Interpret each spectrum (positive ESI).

{"Title": "S1", "Z": "1+", "Pepmass": 530.3654, "mz": [85.1007, 87.0436, 117.0538, 121.0640, 161.0799, 165.0900, 247.2042, 291.2300, 530.3658], "intensity": [8, 5, 100, 10, 9, 9, 10, 14, 10], "label": ["C6H13+", "C4H7O2+", "C5H9O3+", "C8H9O+", "C7H13O4+", "C10H13O2+", "C17H27O+", "C19H31O2+", "C28H52NO8+ precursor"]}
Interpretation: Tentatively CCCCCCCCCc1ccc(OCCOCCOCCOCCOCCOCC(=O)OC)cc1 or a related isomer (C28H48O8, [M+NH4]+). RT = 10.8 min.
Ranked candidates for C28H48O8 [M+NH4]+: 27% CCCCCCCCCc1ccc(OCCOCCOCCOCCOCCOCC(=O)OC)cc1; 9% CCCCCCC(C)(C)c1ccc(OCCOCCOCCOCCOCCOCC(=O)OC)cc1 (in silico); 64% none of these

{"Title": "S2", "Z": "1+", "Pepmass": 486.3404, "mz": [85.1007, 117.0539, 121.0640, 161.0799, 165.0900, 209.1159, 247.2042, 291.2301, 343.1732, 486.3417], "intensity": [10, 100, 15, 8, 9, 6, 9, 8, 4, 5], "label": ["C6H13+", "C5H9O3+", "C8H9O+", "C7H13O4+", "C10H13O2+", "C12H17O3+", "C17H27O+", "C19H31O2+", "C17H27O7+", "C26H48NO7+ precursor"]}
Interpretation: Tentatively CCCCCCCCCc1ccc(OCCOCCOCCOCCOCC(=O)OC)cc1 or a related isomer (C26H44O7, [M+NH4]+). RT = 10.8 min

{"Title": "S3", "Z": "1+", "Pepmass": 407.2769, "mz": [111.1162, 129.1266, 149.0226, 167.0329, 167.0845, 389.2838], "intensity": [8, 5, 100, 10, 8, 12], "label": ["C8H15+", "C8H17O+", "C8H5O3+", "C8H7O4+", "C13H11+", ""]}
Interpretation: C24H39O5+; most likely C24H38O5 as [M+H]+. No structure assigned. RT = 10.9 min

{"Title": "S4", "Z": "1+", "Pepmass": 424.3029, "mz": [81.0696, 83.0851, 85.0645, 85.1009, 87.0436, 89.0592, 93.0693, 95.0850, 105.0695, 107.0849, 109.1005, 111.0801, 111.1160, 115.0749, 117.0539, 119.0848, 121.0641, 121.1005, 123.1160, 129.0903, 133.0642, 135.0795, 135.1162, 149.0226, 149.0954, 165.0904, 167.0326, 177.0901, 211.1469, 233.1527, 255.1211, 317.2090, 349.2352, 388.2531, 389.2799, 424.3016], "intensity": [17, 11, 10, 14, 6, 5, 9, 9, 6, 7, 9, 5, 6, 17, 100, 5, 6, 6, 7, 5, 9, 7, 7, 37, 11, 5, 6, 12, 7, 28, 34, 5, 14, 16, 14, 14], "label": ["C6H9+", "C6H11+", "C5H9O+", "C6H13+", "C4H7O2+", "", "C7H9+", "C7H11+", "C8H9+", "C8H11+", "C8H13+", "C7H11O+", "C8H15+", "C6H11O2+", "C5H9O3+", "C9H11+", "C8H9O+", "C9H13+", "C9H15+", "C7H13O2+", "C9H9O+", "C9H11O+", "C10H15+", "C8H5O3+", "C10H13O+", "C10H13O2+", "C8H7O4+", "C11H13O2+", "C16H19+", "C15H21O2+", "C13H19O5+", "", "C21H33O4+ (C3H9NO lost)", "", "", "C24H42NO5+ precursor"]}
Interpretation: Best ion formula, uncertain: C24H42NO5+. RT = 10.9 min

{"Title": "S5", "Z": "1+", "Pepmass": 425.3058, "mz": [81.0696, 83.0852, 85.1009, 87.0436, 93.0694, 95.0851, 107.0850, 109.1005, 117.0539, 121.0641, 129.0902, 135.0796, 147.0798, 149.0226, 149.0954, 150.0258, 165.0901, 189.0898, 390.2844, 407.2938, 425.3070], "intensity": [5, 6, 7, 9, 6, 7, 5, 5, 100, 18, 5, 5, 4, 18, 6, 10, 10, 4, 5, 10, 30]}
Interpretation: Best ion formula, uncertain: C24H42NO5+. What was isolated is the M+1 isotope of that ion. RT = 10.9 min

{"Title": "S6", "Z": "1+", "Pepmass": 456.3291, "mz": [85.1008, 87.0436, 117.0539, 121.0641, 156.1375, 165.0901, 261.2199, 299.1471, 305.2456, 415.2581, 420.2783], "intensity": [17, 8, 100, 11, 5, 11, 4, 15, 6, 7, 5], "label": ["C6H13+", "C4H7O2+", "C5H9O3+", "C8H9O+", "C9H18NO+", "C10H13O2+", "C18H29O+", "C15H23O6+", "C20H33O2+", "", ""]}
Interpretation: C25H46NO6+; most likely C25H42O6 as [M+NH4]+. No structure assigned. RT = 11.0 min

{"Title": "S7", "Z": "1+", "Pepmass": 442.3138, "mz": [85.1008, 87.0436, 117.0539, 121.0640, 135.0795, 165.0901, 291.2301, 299.1468], "intensity": [9, 7, 100, 12, 4, 13, 5, 15], "label": ["C6H13+", "C4H7O2+", "C5H9O3+", "C8H9O+", "C9H11O+", "C10H13O2+", "C19H31O2+", "C15H23O6+"]}
Interpretation: Tentatively CCCCCCCCCc1ccc(OCCOCCOCCOCC(=O)OC)cc1 or a related isomer (C24H40O6, [M+NH4]+). RT = 11.0 min.
Ranked candidates for C24H40O6 [M+NH4]+: 43% CCCCCCCCCc1ccc(OCCOCCOCCOCC(=O)OC)cc1; 4% CCCCCCC(C)(C)c1ccc(OCCOCCOCCOCC(=O)OC)cc1 (in silico); 53% none of these

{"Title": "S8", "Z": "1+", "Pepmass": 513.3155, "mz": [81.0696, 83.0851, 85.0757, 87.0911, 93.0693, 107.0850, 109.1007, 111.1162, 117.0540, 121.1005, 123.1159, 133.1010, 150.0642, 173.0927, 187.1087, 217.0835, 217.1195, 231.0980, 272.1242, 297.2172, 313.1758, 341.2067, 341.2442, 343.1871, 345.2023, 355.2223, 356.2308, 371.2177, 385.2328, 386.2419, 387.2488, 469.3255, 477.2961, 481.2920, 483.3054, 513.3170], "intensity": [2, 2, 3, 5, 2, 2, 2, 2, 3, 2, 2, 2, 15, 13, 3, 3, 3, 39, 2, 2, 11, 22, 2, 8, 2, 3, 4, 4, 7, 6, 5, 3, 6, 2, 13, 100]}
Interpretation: Mass differences fit CH2O to 483.3054. Low-mass fragments fit 123.1159 C9H15+, 121.1005 C9H13+, 117.0540 C5H9O3+, 111.1162 C8H15+, 109.1007 C8H13+, 93.0693 C7H9+, 87.0911 C4H11N2+, 85.0757 C4H9N2+, 83.0851 C6H11+, 81.0696 C6H9+. Ranked ion formulas (unconfirmed): C29H46NaO6+, score 0.19. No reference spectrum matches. RT = 11.1 min

{"Title": "S9", "Z": "1+", "Pepmass": 435.2713, "mz": [81.0697, 83.0852, 95.0849, 97.1006, 107.0848, 109.1002, 121.1001, 125.0954, 130.9927, 149.0225, 157.1214, 210.9581, 225.1257, 253.1196, 417.2760, 435.2708], "intensity": [7, 9, 8, 28, 5, 4, 4, 36, 5, 100, 27, 7, 4, 5, 12, 75], "label": ["C6H9+", "C6H11+", "C7H11+", "C7H13+", "C8H11+", "C8H13+", "C9H13+", "C8H13O+", "", "C8H5O3+", "C9H17O2+", "", "C16H17O+", "", "", "C25H39O6+ precursor"]}
Interpretation: C25H39O6+; most likely C25H38O6 as [M+H]+. No structure assigned. RT = 11.1 min

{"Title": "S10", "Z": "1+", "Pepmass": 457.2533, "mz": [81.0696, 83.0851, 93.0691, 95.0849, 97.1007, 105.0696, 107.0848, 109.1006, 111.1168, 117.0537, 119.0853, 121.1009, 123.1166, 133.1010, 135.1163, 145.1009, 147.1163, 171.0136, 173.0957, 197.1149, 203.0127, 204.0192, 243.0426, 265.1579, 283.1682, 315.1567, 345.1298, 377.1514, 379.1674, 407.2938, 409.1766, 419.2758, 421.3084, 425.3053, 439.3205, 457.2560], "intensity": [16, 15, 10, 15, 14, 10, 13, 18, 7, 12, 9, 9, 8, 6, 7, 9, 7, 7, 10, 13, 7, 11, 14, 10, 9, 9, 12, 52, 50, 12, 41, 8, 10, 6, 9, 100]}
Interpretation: Composition C25H38NaO6+; not identified further. A better scan would help confirm this. RT = 11.1 min

{"Title": "S11", "Z": "1+", "Pepmass": 452.3342, "mz": [79.0538, 81.0695, 83.0851, 85.0644, 89.0593, 93.0693, 95.0850, 97.0642, 107.0848, 109.0641, 109.1006, 121.1005, 133.0851, 135.1160, 145.1001, 149.0229, 153.1265, 163.1107, 165.1265, 177.1263, 185.1523, 191.1055, 203.1420, 231.1577, 261.1835, 317.2463, 345.2405, 377.2664], "intensity": [5, 10, 5, 12, 9, 9, 8, 10, 8, 5, 5, 5, 5, 42, 5, 6, 32, 14, 7, 5, 4, 29, 14, 67, 56, 11, 97, 100], "label": ["C6H7+", "C6H9+", "C6H11+", "C5H9O+", "", "C7H9+", "C7H11+", "C6H9O+", "C8H11+", "C7H9O+", "C8H13+", "C9H13+", "", "C10H15+", "C11H13+", "C8H5O3+", "C10H17O+", "C11H15O+", "C11H17O+", "C12H17O+", "C11H21O2+", "C12H15O2+", "C14H19O+", "C12H23O4+", "C17H25O2+", "C21H33O2+", "", "C23H37O4+ (C3H9NO lost)"]}
Interpretation: C26H46NO5+; most likely C26H42O5 as [M+NH4]+. No structure assigned. RT = 11.2 min

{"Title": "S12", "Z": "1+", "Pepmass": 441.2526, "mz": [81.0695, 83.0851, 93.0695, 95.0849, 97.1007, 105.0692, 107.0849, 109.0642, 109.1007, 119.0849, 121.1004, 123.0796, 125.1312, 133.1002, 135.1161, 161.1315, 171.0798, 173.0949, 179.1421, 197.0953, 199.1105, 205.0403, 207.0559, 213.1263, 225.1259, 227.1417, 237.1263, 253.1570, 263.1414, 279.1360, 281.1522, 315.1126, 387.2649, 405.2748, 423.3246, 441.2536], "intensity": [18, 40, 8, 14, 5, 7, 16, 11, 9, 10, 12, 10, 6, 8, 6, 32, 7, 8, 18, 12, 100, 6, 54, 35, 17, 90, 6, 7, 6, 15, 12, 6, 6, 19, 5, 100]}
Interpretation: Low-mass fragments fit 161.1315 C12H17+, 135.1161 C10H15+, 133.1002 C10H13+, 125.1312 C9H17+, 123.0796 C8H11O+, 121.1004 C9H13+, 119.0849 C9H11+, 109.1007 C8H13+, 109.0642 C7H9O+, 107.0849 C8H11+, 105.0692 C8H9+, 97.1007 C7H13+, 95.0849 C7H11+, 93.0695 C7H9+, 83.0851 C6H11+, 81.0695 C6H9+. Ranked ion formulas (unconfirmed): C28H38ClO2+, score 0.37. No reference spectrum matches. RT = 11.2 min

{"Title": "S13", "Z": "1+", "Pepmass": 413.3213, "mz": [81.0696, 83.0853, 85.0644, 93.0693, 95.0487, 95.0851, 97.0644, 103.0380, 105.0693, 107.0848, 109.0641, 109.1008, 111.1162, 119.0849, 121.1007, 123.1162, 133.1004, 135.1161, 145.1003, 147.1155, 151.0745, 153.1263, 159.1159, 165.1262, 187.1107, 191.1058, 227.0823, 231.1576, 261.1841, 297.1594, 317.2454, 345.2391, 381.2158, 395.2342, 395.2878, 413.3210], "intensity": [5, 3, 4, 5, 2, 4, 2, 2, 2, 3, 6, 5, 3, 2, 3, 2, 3, 9, 2, 2, 4, 4, 4, 2, 2, 2, 8, 6, 3, 33, 2, 2, 6, 3, 2, 100], "label": ["C6H9+", "C6H11+", "C5H9O+", "C7H9+", "C6H7O+", "C7H11+", "C6H9O+", "C4H7O3+", "C8H9+", "C8H11+", "C7H9O+", "C8H13+", "C8H15+", "C9H11+", "C9H13+", "C9H15+", "C10H13+", "C10H15+", "C11H13+", "C11H15+", "", "C10H17O+", "C12H15+", "C11H17O+", "", "", "", "C12H23O4+", "", "", "", "", "", "", "", "C22H46NaO5+ precursor"]}
Interpretation: C22H46NaO5+; most likely C22H46O5 as [M+Na]+. No structure assigned. Class: Organooxygen compounds. Another ion of the same compound would help confirm this. RT = 11.2 min

{"Title": "S14", "Z": "1+", "Pepmass": 459.2633, "mz": [83.0852, 95.0850, 291.0763, 347.1389, 403.2010, 444.2638], "intensity": [5, 5, 50, 49, 100, 7], "label": ["C6H11+", "C7H11+", "C17H16KO2+", "C21H24KO2+", "C25H32KO2+ (C4H8 lost)", ""]}
Interpretation: Best ion formula, uncertain: C29H40KO2+. Another ion of the same compound would help confirm this. RT = 11.2 min

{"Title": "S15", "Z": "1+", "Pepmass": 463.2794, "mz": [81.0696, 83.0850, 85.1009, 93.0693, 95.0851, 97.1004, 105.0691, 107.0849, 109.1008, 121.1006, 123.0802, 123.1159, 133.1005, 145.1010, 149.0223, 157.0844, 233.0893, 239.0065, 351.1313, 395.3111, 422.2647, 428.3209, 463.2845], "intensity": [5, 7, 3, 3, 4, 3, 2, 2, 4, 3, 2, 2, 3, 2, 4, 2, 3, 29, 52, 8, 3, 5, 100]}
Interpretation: Low-mass fragments fit 133.1005 C10H13+, 121.1006 C9H13+, 109.1008 C8H13+, 97.1004 C7H13+, 95.0851 C7H11+, 93.0693 C7H9+, 85.1009 C6H13+, 83.0850 C6H11+, 81.0696 C6H9+. No formula scored well. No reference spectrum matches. RT = 11.3 min

{"Title": "S16", "Z": "1+", "Pepmass": 403.2609, "mz": [81.0695, 83.0852, 93.0694, 95.0849, 105.0696, 107.0846, 109.0640, 109.1003, 111.1162, 113.0953, 121.0638, 147.1154, 151.1106, 157.1217, 178.0764, 193.1009, 221.0951, 233.1312, 235.1104, 263.1420, 271.1450, 273.1242, 277.1034, 283.1475, 287.1766, 315.1729, 355.2013, 371.2334], "intensity": [6, 10, 6, 10, 12, 6, 5, 5, 100, 8, 10, 4, 5, 19, 10, 4, 91, 6, 5, 4, 5, 5, 15, 9, 4, 4, 6, 25], "label": ["C6H9+", "C6H11+", "C7H9+", "C7H11+", "C8H9+", "C8H11+", "C7H9O+", "C8H13+", "C8H15+", "C7H13O+", "C8H9O+", "C11H15+", "C10H15O+", "C9H17O2+", "C14H10+•", "C15H13+", "C16H13O+", "C18H17+", "C17H15O+", "C19H19O+", "", "", "", "", "", "C23H23O+ (C5H12O lost)", "", "C27H31O+ (CH4O lost)"]}
Interpretation: Best ion formula, uncertain: C28H35O2+. RT = 11.3 min

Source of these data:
Source given for the study: environmental samples
MS platform: Q Exactive
Preparation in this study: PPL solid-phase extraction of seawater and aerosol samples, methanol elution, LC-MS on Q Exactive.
Study design: Non-targeted metabolomics of solid-phase extracted dissolved organic matter from seawater and sea spray aerosol produced in a marine aerosol reactor tank during induced phytoplankton blooms. Samples come from several bloom stages and blanks.
Sample metadata: time: bloom 3; extract: PPL solid-phase extraction, methanol elution; material: seawater dissolved organic matter
Data set: IIN - MART2018 Sea Spray Aerosol
Tags: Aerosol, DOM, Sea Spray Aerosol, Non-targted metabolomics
